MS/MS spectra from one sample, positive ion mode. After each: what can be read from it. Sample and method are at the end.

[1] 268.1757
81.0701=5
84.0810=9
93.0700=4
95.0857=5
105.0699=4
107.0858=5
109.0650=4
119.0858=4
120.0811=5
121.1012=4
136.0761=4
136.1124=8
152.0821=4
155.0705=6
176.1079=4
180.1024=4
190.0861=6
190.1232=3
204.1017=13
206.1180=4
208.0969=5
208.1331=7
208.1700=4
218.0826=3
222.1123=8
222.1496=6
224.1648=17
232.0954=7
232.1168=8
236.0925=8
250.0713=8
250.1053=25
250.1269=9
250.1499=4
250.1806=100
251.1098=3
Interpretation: Ion formula C11H26NO6+; adduct and structure open. This scan alone may not settle the call. Retention 2.8 min.

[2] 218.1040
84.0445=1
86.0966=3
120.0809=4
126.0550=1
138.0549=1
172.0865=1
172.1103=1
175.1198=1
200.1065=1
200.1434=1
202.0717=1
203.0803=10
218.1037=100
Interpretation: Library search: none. No confident formula. Fragments with one fitting formula: 126.0550 C6H8NO2+, 86.0966 C5H12N+, 84.0445 C4H6NO+. Possible markers: 86.0966 (leucine or isoleucine immonium). Retention 2.8 min.

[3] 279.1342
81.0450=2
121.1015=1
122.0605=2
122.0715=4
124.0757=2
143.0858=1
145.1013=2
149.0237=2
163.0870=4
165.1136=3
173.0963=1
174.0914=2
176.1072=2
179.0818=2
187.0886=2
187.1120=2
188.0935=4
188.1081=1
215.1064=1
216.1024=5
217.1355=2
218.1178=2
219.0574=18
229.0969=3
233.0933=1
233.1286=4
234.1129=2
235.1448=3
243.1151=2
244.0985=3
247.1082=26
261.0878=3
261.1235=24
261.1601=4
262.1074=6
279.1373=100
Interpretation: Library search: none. No confident formula. Precursor loses NH3 to 262.1074, H2O to 261.1235, CH4O to 247.1082, CH2O2 to 233.1286. Fragments with one fitting formula: 145.1013 C11H13+, 143.0858 C11H11+, 124.0757 C7H10NO+, 122.0715 C6H8N3+, 122.0605 C7H8NO+, 121.1015 C9H13+, 81.0450 C4H5N2+. Retention 2.8 min.

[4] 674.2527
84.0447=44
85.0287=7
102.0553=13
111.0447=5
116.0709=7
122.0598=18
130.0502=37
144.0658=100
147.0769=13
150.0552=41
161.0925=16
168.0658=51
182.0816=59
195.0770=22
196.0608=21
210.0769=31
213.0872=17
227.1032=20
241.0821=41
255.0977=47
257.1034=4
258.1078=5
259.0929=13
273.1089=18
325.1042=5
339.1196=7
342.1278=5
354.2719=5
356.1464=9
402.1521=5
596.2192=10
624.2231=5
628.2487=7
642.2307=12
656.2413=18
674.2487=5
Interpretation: Likely formula C27H39N5O15 ([M+H]+, ion C27H40N5O15+). Retention 2.9 min.

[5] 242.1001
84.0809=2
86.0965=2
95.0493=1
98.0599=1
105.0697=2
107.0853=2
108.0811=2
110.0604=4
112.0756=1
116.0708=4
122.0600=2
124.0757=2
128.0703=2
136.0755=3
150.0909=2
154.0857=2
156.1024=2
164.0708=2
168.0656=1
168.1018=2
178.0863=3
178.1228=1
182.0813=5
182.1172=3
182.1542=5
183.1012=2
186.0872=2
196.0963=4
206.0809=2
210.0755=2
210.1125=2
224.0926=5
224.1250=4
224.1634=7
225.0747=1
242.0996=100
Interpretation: Best ion formula, uncertain: C9H17NNaO5+. Another ion of the same compound would help confirm this. Retention 2.9 min.

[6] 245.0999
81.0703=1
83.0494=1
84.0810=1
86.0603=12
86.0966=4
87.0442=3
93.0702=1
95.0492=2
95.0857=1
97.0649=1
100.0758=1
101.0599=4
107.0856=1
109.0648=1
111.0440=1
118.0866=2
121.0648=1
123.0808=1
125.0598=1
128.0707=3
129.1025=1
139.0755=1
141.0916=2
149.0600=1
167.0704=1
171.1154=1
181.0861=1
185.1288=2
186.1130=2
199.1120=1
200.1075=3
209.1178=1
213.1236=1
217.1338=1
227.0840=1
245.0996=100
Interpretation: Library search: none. No confident formula. Fragments with one fitting formula: 128.0707 C6H10NO2+, 101.0599 C5H9O2+, 95.0492 C6H7O+, 87.0442 C4H7O2+, 86.0966 C5H12N+, 86.0603 C4H8NO+, 84.0810 C5H10N+, 83.0494 C5H7O+. Possible markers: 86.0966 (leucine or isoleucine immonium). Retention 2.9 min.

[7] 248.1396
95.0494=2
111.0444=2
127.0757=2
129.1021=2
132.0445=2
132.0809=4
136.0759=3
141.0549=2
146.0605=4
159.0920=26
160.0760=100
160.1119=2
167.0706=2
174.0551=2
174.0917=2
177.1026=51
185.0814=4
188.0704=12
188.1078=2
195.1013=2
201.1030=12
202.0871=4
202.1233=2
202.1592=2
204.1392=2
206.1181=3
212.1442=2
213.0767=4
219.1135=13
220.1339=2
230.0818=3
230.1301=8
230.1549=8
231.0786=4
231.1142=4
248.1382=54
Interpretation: Tentatively 3-amino-N-[2-(5-hydroxy-1H-indol-3-yl)ethyl]propanamide, NCCC(=O)NCCc1c[nH]c2ccc(O)cc12 (C13H17N3O2, [M+H]+). Likely class: Indoles and derivatives. Retention 2.9 min.
Ranked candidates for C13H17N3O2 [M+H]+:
  3-amino-N-[2-(5-hydroxy-1H-indol-3-yl)ethyl]propanamide, NCCC(=O)NCCc1c[nH]c2ccc(O)cc12, p=67%
  something else, p=33%

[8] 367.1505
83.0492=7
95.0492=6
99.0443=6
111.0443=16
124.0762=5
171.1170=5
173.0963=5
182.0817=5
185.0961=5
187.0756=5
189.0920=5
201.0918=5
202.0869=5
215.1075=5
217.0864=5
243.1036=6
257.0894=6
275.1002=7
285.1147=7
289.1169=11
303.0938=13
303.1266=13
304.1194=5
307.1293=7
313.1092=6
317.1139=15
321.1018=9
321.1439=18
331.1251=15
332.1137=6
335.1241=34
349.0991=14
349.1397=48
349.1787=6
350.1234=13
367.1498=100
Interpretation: Best ion formula, uncertain: C17H23N2O7+. Retention 2.9 min.

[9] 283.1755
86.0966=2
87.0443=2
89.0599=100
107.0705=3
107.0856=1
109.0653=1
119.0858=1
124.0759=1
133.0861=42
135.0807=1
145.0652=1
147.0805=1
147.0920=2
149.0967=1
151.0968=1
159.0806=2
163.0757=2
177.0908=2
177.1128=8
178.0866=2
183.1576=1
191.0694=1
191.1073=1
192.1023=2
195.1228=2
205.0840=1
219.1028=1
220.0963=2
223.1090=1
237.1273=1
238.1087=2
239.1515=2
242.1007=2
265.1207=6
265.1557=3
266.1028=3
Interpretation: Likely Hexaethylene glycol, OCCOCCOCCOCCOCCOCCO (C12H26O7, [M+H]+). Likely class: Organooxygen compounds. Retention 2.9 min.
Ranked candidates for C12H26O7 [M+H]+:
  Hexaethylene glycol, OCCOCCOCCOCCOCCOCCO, p=83%
  something else, p=17%

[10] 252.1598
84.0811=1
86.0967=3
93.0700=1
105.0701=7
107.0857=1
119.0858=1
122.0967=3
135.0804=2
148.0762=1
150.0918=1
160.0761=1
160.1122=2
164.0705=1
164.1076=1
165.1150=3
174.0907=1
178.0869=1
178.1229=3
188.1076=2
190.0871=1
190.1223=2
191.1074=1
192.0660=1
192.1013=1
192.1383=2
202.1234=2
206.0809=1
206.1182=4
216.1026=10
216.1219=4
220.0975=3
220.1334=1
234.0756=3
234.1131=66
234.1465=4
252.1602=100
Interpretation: Ion formula C14H22NO3+; adduct and structure open. This scan alone may not settle the call. Retention 2.9 min.

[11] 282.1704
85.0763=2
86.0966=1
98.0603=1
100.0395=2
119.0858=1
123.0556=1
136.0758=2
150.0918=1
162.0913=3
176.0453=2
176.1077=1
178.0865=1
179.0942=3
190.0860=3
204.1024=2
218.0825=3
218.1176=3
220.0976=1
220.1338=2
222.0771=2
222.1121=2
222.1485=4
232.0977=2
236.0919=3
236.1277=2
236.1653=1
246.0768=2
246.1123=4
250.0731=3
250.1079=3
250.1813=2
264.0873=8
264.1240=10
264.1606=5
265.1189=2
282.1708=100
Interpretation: Likely formula C15H23NO4 ([M+H]+, ion C15H24NO4+). Retention 3.0 min.

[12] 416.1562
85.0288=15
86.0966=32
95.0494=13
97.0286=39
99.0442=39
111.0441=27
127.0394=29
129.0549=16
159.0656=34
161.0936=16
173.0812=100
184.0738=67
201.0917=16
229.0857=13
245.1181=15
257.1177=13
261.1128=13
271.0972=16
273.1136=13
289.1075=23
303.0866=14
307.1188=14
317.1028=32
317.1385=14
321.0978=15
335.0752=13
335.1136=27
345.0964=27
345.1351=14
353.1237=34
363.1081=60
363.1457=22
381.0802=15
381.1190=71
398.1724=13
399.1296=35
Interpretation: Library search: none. Tentative formulas, best first: C18H26NO10+, score 0.79. Precursor loses NH3 to 399.1296, H2O + NH3 to 381.1190. Fragments with one fitting formula: 173.0812 C8H13O4+, 159.0656 C7H11O4+, 129.0549 C6H9O3+, 127.0394 C6H7O3+, 111.0441 C6H7O2+, 99.0442 C5H7O2+, 97.0286 C5H5O2+, 86.0966 C5H12N+. Retention 3.0 min.

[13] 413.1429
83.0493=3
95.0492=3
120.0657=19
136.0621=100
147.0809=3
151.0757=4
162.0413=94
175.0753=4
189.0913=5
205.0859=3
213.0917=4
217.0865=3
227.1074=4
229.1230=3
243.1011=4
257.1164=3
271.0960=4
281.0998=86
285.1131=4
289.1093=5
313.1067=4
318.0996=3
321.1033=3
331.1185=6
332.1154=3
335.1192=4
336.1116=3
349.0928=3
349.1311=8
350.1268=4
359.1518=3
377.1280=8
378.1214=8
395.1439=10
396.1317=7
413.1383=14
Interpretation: Likely N6-Threonylcarbamoyladenosine, CC(O)C(NC(=O)Nc1ncnc2c1ncn2C1OC(CO)C(O)C1O)C(=O)O (C15H20N6O8, [M+H]+). Likely class: Purine nucleosides. Retention 3.0 min.
Ranked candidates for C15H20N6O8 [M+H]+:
  N6-Threonylcarbamoyladenosine, CC(O)C(NC(=O)Nc1ncnc2c1ncn2C1OC(CO)C(O)C1O)C(=O)O, p=72%
  something else, p=28%

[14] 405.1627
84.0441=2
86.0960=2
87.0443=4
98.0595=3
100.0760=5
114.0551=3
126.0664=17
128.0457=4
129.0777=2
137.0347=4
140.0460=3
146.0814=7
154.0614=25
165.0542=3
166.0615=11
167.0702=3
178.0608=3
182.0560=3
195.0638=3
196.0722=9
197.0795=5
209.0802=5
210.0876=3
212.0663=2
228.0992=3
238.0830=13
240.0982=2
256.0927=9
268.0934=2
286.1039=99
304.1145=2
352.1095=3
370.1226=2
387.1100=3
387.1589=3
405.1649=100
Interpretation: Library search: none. No confident formula. Fragments with one fitting formula: 154.0614 C6H8N3O2+, 146.0814 C6H12NO3+, 126.0664 C5H8N3O+, 100.0760 C5H10NO+. Retention 3.1 min.

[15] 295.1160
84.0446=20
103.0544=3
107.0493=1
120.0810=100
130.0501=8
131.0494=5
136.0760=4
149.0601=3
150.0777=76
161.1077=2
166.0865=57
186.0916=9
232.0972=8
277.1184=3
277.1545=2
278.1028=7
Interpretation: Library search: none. No confident formula. Fragments with one fitting formula: 166.0865 C9H12NO2+, 150.0777 C6H8N5+, 130.0501 C5H8NO3+, 120.0810 C8H10N+, 84.0446 C4H6NO+. Possible markers: 120.0810 (phenylalanine immonium), 84.0446 (glutamate or glutamine fragment). Retention 3.1 min.

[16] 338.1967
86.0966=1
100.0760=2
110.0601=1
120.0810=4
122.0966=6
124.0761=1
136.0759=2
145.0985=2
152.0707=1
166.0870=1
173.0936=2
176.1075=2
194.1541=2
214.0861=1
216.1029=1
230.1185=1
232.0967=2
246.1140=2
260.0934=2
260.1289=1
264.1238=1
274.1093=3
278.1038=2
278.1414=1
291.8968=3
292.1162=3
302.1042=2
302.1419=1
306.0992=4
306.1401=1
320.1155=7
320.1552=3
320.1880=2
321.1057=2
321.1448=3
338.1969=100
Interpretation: Best ion formula, uncertain: C18H28NO5+. Retention 3.1 min.

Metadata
Source given for the study: environmental samples
Instrument: Q Exactive
Preparation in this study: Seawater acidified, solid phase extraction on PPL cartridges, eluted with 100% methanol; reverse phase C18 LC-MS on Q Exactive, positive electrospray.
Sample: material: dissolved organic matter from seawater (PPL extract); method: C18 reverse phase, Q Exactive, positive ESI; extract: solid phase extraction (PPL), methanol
Dataset: Lab ETNP 2017 and 2018
MassIVE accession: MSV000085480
